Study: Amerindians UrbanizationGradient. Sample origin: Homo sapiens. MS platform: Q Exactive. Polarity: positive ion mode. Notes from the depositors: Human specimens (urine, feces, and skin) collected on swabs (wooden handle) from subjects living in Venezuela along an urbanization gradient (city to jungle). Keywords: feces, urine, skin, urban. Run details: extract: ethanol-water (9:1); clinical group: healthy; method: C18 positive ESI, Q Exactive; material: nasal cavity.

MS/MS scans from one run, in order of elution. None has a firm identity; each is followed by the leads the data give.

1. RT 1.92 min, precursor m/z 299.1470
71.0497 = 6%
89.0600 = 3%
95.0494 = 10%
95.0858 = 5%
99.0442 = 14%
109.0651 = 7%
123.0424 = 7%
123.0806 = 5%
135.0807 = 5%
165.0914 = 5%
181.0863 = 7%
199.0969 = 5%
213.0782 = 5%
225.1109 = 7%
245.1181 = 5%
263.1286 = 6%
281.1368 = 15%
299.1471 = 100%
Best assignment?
Ion formula probably C13H24NaO6+.
Peak assignments: 299.1471 = C13H24NaO6+ (precursor) | 281.1368 = C13H22NaO5+ | 199.0969 = C10H15O4+ | 181.0863 = C10H13O3+ | 165.0914 = C10H13O2+ | 135.0807 = C9H11O+ | 123.0424 = C5H8NaO2+ | 109.0651 = C7H9O+ | 99.0442 = C5H7O2+ | 95.0858 = C7H11+ | 95.0494 = C6H7O+ | 89.0600 = C4H9O2+ | 71.0497 = C4H7O+

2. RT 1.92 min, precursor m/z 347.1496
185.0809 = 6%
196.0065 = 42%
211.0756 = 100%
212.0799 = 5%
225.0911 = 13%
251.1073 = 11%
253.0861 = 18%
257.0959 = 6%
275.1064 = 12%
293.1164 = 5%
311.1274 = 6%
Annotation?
[M+H]+ of C19H22O6; a weak lead is Oc1ccc2cc1-c1cc(ccc1O)CC(O)C(O)CC(O)C(O)C2 or something close to it.
Peak assignments: 311.1274 = C19H19O4+ | 293.1164 = C19H17O3+ | 275.1064 = C19H15O2+ | 257.0959 = C19H13O+ | 253.0861 = C16H13O3+ | 251.1073 = C17H15O2+ | 225.0911 = C15H13O2+ | 211.0756 = C14H11O2+ | 185.0809 = C9H13O4+
Ranked candidates for C19H22O6 [M+H]+: 35% Oc1ccc2cc1-c1cc(ccc1O)CC(O)C(O)CC(O)C(O)C2 | 11% Oc1ccc2cc1-c1cc(ccc1O)CC(O)C(O)C(O)CC(O)C2 | 54% other

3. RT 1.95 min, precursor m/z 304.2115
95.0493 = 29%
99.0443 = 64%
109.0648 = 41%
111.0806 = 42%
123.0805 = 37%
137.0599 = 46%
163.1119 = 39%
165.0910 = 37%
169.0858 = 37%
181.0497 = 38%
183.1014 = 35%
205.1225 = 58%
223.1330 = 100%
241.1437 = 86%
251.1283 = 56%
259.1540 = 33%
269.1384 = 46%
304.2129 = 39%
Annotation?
Ion formula C15H30NO5+; adduct and structure open. A better scan would help confirm this.
Peak assignments: 304.2129 = C15H30NO5+ (precursor) | 259.1540 = C13H23O5+ | 241.1437 = C13H21O4+ | 223.1330 = C13H19O3+ | 205.1225 = C13H17O2+ | 165.0910 = C10H13O2+ | 163.1119 = C11H15O+ | 137.0599 = C8H9O2+ | 111.0806 = C7H11O+ | 109.0648 = C7H9O+ | 99.0443 = C5H7O2+ | 95.0493 = C6H7O+

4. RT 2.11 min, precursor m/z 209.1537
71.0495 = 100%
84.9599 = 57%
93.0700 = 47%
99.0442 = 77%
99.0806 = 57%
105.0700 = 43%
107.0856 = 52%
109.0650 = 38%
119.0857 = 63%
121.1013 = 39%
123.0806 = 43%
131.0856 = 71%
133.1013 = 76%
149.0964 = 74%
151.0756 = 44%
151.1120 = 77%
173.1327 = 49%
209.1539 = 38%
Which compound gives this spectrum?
Ion C13H21O2+, likely [M+H]+ of C13H20O2; structure open.
Peak assignments: 209.1539 = C13H21O2+ (precursor) | 173.1327 = C13H17+ | 151.1120 = C10H15O+ | 151.0756 = C9H11O2+ | 149.0964 = C10H13O+ | 131.0856 = C10H11+ | 119.0857 = C9H11+ | 109.0650 = C7H9O+ | 107.0856 = C8H11+ | 105.0700 = C8H9+ | 99.0806 = C6H11O+ | 99.0442 = C5H7O2+ | 93.0700 = C7H9+ | 71.0495 = C4H7O+
Ranked candidates for C13H20O2 [M+H]+: 9% CC(=O)C=CC12OC1(C)CCCC2(C)C | 9% 3,5,5-trimethyl-4-(3-oxobutyl)cyclohex-2-en-1-one, CC(=O)CCC1C(C)=CC(=O)CC1(C)C | 82% other

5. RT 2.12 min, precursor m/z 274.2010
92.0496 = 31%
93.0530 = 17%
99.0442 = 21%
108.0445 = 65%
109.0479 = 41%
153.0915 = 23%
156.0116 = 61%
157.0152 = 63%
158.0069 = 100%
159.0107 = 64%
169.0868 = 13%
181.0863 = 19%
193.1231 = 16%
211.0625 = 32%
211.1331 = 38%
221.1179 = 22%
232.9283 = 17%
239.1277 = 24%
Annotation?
Ion formula probably C14H28NO4+. A better scan would help confirm this. Much of the strong signal is not assigned to this ion.

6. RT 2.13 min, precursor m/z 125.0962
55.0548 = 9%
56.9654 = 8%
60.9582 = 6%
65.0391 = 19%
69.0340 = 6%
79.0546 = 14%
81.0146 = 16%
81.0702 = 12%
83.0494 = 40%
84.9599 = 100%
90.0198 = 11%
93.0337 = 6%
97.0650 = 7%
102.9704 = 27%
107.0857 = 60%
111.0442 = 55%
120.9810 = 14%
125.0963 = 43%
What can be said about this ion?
Ion formula C8H13O+; adduct and structure open. May be an in-source fragment. Much of the strong signal is not assigned to this ion.

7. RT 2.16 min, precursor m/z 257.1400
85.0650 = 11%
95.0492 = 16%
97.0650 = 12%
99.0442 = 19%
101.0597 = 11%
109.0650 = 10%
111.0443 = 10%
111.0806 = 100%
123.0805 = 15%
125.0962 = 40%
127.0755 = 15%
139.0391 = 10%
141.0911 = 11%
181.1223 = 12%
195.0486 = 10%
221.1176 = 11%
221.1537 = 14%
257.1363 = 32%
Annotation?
Tentative formulas, best first: C14H17N4O+ (score 0.53, explains 56%). The first would be C14H16N4O as [M+H]+. Under C14H17N4O+: fragments: 111.0806 C7H11O+, 109.0650 C7H9O+, 97.0650 C6H9O+, 95.0492 C6H7O+, 85.0650 C5H9O+. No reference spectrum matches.

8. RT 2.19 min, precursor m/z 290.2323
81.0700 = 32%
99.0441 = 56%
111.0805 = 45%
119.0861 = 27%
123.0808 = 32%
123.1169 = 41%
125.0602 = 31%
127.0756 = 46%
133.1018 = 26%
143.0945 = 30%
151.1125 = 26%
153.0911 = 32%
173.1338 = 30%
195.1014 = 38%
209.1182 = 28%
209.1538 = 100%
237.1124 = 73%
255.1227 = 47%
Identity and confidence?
Ion formula probably C15H32NO4+.
Peak assignments: 209.1538 = C13H21O2+ | 153.0911 = C9H13O2+ | 151.1125 = C10H15O+ | 127.0756 = C7H11O2+ | 125.0602 = C7H9O2+ | 123.1169 = C9H15+ | 119.0861 = C9H11+ | 111.0805 = C7H11O+ | 99.0441 = C5H7O2+ | 81.0700 = C6H9+

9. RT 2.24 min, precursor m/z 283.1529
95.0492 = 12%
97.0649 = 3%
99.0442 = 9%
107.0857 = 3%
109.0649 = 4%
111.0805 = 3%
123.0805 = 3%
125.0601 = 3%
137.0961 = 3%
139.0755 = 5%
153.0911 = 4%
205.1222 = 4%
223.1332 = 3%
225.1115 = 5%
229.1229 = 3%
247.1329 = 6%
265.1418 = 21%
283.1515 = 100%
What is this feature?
Mass differences fit H2O to 265.1418, 2 H2O to 247.1329, C2H4O2 to 223.1332, C6H10O4 to 137.0961. By mass alone: 125.0601 C7H9O2+, 107.0857 C8H11+. Formula: undetermined. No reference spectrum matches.

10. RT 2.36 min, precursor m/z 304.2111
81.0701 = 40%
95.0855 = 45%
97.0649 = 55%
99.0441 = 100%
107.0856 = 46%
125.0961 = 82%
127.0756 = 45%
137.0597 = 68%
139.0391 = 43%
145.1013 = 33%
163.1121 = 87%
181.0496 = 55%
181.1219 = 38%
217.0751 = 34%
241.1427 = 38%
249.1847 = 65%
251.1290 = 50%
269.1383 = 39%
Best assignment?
Ion formula probably C15H30NO5+. A better scan would help confirm this.
Peak assignments: 241.1427 = C13H21O4+ | 163.1121 = C11H15O+ | 145.1013 = C11H13+ | 139.0391 = C7H7O3+ | 137.0597 = C8H9O2+ | 127.0756 = C7H11O2+ | 107.0856 = C8H11+ | 99.0441 = C5H7O2+ | 97.0649 = C6H9O+ | 95.0855 = C7H11+ | 81.0701 = C6H9+

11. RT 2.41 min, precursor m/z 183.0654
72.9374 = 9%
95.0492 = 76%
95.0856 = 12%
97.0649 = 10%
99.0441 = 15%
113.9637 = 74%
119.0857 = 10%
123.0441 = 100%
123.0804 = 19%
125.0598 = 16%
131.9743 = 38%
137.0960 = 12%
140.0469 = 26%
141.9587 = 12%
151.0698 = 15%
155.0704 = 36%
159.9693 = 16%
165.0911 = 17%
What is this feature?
[M+H]+ of C9H10O4; a weak lead is Syringaldehyde, COc1cc(C=O)cc(OC)c1O or something close to it.
Peak assignments: 155.0704 = C8H11O3+ | 140.0469 = C7H8O3+• | 125.0598 = C7H9O2+ | 123.0441 = C7H7O2+ | 99.0441 = C5H7O2+ | 97.0649 = C6H9O+ | 95.0856 = C7H11+ | 95.0492 = C6H7O+
Ranked candidates for C9H10O4 [M+H]+: 10% Syringaldehyde, COc1cc(C=O)cc(OC)c1O | 90% other

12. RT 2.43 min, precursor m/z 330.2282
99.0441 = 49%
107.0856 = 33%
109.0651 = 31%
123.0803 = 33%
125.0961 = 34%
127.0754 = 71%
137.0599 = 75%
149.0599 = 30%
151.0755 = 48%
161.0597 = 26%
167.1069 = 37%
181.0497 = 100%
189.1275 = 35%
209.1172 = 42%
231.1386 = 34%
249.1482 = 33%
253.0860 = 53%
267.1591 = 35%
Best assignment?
Ion formula probably C17H32NO5+. A better scan would help confirm this.
Peak assignments: 267.1591 = C15H23O4+ | 249.1482 = C15H21O3+ | 231.1386 = C15H19O2+ | 181.0497 = C9H9O4+ | 167.1069 = C10H15O2+ | 161.0597 = C10H9O2+ | 151.0755 = C9H11O2+ | 149.0599 = C9H9O2+ | 137.0599 = C8H9O2+ | 127.0754 = C7H11O2+ | 109.0651 = C7H9O+ | 107.0856 = C8H11+ | 99.0441 = C5H7O2+
Ranked candidates for C17H28O5 [M+NH4]+: 17% Arteether, CCOC1OC2OC3(C)CCC4C(C)CCC(C1C)C24OO3 | 83% other

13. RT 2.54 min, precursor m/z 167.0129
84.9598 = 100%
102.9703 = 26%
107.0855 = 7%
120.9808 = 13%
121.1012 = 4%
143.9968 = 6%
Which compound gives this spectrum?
Likely inorganic or metal-containing ion.

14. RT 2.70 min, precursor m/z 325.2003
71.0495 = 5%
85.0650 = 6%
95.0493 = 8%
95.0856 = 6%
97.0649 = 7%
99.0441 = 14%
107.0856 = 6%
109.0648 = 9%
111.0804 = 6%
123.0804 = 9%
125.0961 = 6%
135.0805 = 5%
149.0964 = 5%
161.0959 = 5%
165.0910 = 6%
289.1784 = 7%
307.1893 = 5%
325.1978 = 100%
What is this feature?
Mass differences fit H2O to 307.1893, 2 H2O to 289.1784. Tentative formulas, best first: C18H29O5+ (score 0.88, explains 96%). Under C18H29O5+: fragments: 307.1893 C18H27O4+, 289.1784 C18H25O3+, 165.0910 C10H13O2+, 161.0959 C11H13O+, 149.0964 C10H13O+, 135.0805 C9H11O+, 111.0804 C7H11O+, 109.0648 C7H9O+, 107.0856 C8H11+, 99.0441 C5H7O2+, 97.0649 C6H9O+, 95.0856 C7H11+, 95.0493 C6H7O+, 85.0650 C5H9O+, 71.0495 C4H7O+. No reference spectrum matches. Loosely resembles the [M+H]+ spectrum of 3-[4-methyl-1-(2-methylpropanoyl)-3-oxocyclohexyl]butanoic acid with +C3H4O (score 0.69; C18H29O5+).

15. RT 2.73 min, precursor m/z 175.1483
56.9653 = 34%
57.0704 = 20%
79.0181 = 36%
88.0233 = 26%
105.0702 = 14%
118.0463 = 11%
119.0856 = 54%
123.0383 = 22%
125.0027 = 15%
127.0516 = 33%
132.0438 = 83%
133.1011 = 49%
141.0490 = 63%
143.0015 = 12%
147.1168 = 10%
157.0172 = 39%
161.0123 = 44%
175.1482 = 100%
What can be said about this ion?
Ion formula probably C13H19+.

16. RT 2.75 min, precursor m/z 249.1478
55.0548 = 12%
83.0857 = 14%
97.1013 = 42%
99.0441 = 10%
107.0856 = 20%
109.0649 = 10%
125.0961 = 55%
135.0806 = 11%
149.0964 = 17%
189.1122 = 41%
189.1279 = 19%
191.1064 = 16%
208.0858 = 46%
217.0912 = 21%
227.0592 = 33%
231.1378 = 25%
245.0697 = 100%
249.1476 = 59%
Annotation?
Ion formula C15H21O3+; adduct and structure open.
Peak assignments: 249.1476 = C15H21O3+ (precursor) | 231.1378 = C15H19O2+ | 191.1064 = C12H15O2+ | 189.1279 = C13H17O+ | 149.0964 = C10H13O+ | 135.0806 = C9H11O+ | 109.0649 = C7H9O+ | 107.0856 = C8H11+ | 99.0441 = C5H7O2+ | 97.1013 = C7H13+ | 83.0857 = C6H11+ | 55.0548 = C4H7+

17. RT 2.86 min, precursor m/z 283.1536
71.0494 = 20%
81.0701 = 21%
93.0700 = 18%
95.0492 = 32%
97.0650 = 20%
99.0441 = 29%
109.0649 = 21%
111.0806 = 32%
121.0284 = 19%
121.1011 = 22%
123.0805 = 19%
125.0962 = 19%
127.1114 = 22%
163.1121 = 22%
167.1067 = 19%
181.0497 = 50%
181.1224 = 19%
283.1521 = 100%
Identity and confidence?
Ion formula C15H23O5+; adduct and structure open. A better scan would help confirm this.
Peak assignments: 283.1521 = C15H23O5+ (precursor) | 181.1224 = C11H17O2+ | 181.0497 = C9H9O4+ | 167.1067 = C10H15O2+ | 163.1121 = C11H15O+ | 127.1114 = C8H15O+ | 121.0284 = C7H5O2+ | 111.0806 = C7H11O+ | 109.0649 = C7H9O+ | 99.0441 = C5H7O2+ | 97.0650 = C6H9O+ | 95.0492 = C6H7O+ | 93.0700 = C7H9+ | 81.0701 = C6H9+ | 71.0494 = C4H7O+

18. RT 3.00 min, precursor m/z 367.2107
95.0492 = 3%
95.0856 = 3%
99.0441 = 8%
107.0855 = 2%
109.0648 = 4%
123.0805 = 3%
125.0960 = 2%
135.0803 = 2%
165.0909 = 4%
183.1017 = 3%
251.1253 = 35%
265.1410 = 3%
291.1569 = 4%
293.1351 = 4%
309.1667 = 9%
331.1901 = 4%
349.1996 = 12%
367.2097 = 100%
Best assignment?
Likely magnesium adduct ion: MgC16H36O5Cl+.

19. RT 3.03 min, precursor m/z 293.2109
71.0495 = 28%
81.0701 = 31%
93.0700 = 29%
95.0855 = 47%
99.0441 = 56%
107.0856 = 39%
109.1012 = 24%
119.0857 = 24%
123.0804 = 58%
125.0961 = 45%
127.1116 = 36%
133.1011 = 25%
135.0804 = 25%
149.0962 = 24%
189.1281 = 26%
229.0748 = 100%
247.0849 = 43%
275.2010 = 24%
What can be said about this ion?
Ion formula C18H29O3+; adduct and structure open.
Peak assignments: 275.2010 = C18H27O2+ | 189.1281 = C13H17O+ | 149.0962 = C10H13O+ | 135.0804 = C9H11O+ | 127.1116 = C8H15O+ | 119.0857 = C9H11+ | 109.1012 = C8H13+ | 107.0856 = C8H11+ | 99.0441 = C5H7O2+ | 95.0855 = C7H11+ | 93.0700 = C7H9+ | 81.0701 = C6H9+ | 71.0495 = C4H7O+

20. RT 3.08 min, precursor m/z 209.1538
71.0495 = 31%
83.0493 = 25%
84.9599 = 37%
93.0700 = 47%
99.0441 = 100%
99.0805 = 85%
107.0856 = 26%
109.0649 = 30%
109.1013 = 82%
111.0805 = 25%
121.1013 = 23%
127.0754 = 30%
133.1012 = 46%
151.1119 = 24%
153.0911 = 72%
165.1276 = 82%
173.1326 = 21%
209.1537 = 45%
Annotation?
Ion C13H21O2+, likely [M+H]+ of C13H20O2; structure open.
Peak assignments: 209.1537 = C13H21O2+ (precursor) | 173.1326 = C13H17+ | 165.1276 = C11H17O+ | 153.0911 = C9H13O2+ | 151.1119 = C10H15O+ | 127.0754 = C7H11O2+ | 111.0805 = C7H11O+ | 109.1013 = C8H13+ | 109.0649 = C7H9O+ | 107.0856 = C8H11+ | 99.0805 = C6H11O+ | 99.0441 = C5H7O2+ | 93.0700 = C7H9+ | 83.0493 = C5H7O+ | 71.0495 = C4H7O+

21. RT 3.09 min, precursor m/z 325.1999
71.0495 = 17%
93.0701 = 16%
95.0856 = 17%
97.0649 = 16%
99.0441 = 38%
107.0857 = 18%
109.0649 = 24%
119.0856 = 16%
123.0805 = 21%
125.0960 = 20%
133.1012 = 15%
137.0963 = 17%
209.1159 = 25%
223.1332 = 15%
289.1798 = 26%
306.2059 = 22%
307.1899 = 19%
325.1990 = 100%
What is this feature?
Ion formula probably C18H29O5+.
Peak assignments: 325.1990 = C18H29O5+ (precursor) | 307.1899 = C18H27O4+ | 289.1798 = C18H25O3+ | 223.1332 = C13H19O3+ | 137.0963 = C9H13O+ | 119.0856 = C9H11+ | 109.0649 = C7H9O+ | 107.0857 = C8H11+ | 99.0441 = C5H7O2+ | 97.0649 = C6H9O+ | 95.0856 = C7H11+ | 93.0701 = C7H9+ | 71.0495 = C4H7O+

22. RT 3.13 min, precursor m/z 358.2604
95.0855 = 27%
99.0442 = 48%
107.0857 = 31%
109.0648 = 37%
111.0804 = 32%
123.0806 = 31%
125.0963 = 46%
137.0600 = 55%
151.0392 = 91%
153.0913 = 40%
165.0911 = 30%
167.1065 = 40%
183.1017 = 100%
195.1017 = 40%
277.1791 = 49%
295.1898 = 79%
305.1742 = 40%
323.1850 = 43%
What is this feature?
Ion C19H36NO5+, likely [M+NH4]+ of C19H32O5; structure open.
Peak assignments: 295.1898 = C17H27O4+ | 277.1791 = C17H25O3+ | 195.1017 = C11H15O3+ | 183.1017 = C10H15O3+ | 167.1065 = C10H15O2+ | 165.0911 = C10H13O2+ | 153.0913 = C9H13O2+ | 151.0392 = C8H7O3+ | 137.0600 = C8H9O2+ | 111.0804 = C7H11O+ | 109.0648 = C7H9O+ | 107.0857 = C8H11+ | 99.0442 = C5H7O2+ | 95.0855 = C7H11+

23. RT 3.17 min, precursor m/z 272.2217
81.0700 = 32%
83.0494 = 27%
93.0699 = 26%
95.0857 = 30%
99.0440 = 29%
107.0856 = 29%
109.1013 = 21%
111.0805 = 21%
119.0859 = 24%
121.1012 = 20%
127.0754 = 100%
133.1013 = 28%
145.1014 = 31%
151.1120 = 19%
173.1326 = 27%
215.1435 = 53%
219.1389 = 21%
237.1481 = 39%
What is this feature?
Ion C15H30NO3+, likely [M+NH4]+ of C15H26O3; structure open.
Peak assignments: 173.1326 = C13H17+ | 145.1014 = C11H13+ | 127.0754 = C7H11O2+ | 119.0859 = C9H11+ | 111.0805 = C7H11O+ | 109.1013 = C8H13+ | 107.0856 = C8H11+ | 99.0440 = C5H7O2+ | 95.0857 = C7H11+ | 93.0699 = C7H9+ | 83.0494 = C5H7O+ | 81.0700 = C6H9+

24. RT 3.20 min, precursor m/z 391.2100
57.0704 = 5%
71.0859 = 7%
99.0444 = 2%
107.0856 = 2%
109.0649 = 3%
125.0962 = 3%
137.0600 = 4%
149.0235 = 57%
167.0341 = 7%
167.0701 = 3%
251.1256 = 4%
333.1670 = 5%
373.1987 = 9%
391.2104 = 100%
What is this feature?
Ion formula probably C20H32NaO6+.
Peak assignments: 391.2104 = C20H32NaO6+ (precursor) | 373.1987 = C20H30NaO5+ | 333.1670 = C17H26NaO5+ | 251.1256 = C12H20NaO4+ | 167.0701 = C9H11O3+ | 167.0341 = C8H7O4+ | 149.0235 = C8H5O3+ | 137.0600 = C8H9O2+ | 109.0649 = C7H9O+ | 107.0856 = C8H11+ | 99.0444 = C5H7O2+ | 71.0859 = C5H11+ | 57.0704 = C4H9+

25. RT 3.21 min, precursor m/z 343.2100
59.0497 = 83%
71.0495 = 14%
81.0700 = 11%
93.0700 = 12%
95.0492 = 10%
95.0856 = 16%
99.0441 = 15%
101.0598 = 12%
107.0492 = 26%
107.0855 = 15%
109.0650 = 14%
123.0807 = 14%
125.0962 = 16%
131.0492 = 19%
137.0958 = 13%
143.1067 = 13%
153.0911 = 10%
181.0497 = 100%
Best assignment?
Ion C18H31O6+, likely [M+H]+ of C18H30O6; structure open. A better scan would help confirm this.
Peak assignments: 181.0497 = C9H9O4+ | 153.0911 = C9H13O2+ | 143.1067 = C8H15O2+ | 137.0958 = C9H13O+ | 131.0492 = C9H7O+ | 109.0650 = C7H9O+ | 107.0855 = C8H11+ | 107.0492 = C7H7O+ | 101.0598 = C5H9O2+ | 99.0441 = C5H7O2+ | 95.0856 = C7H11+ | 95.0492 = C6H7O+ | 93.0700 = C7H9+ | 81.0700 = C6H9+ | 71.0495 = C4H7O+ | 59.0497 = C3H7O+
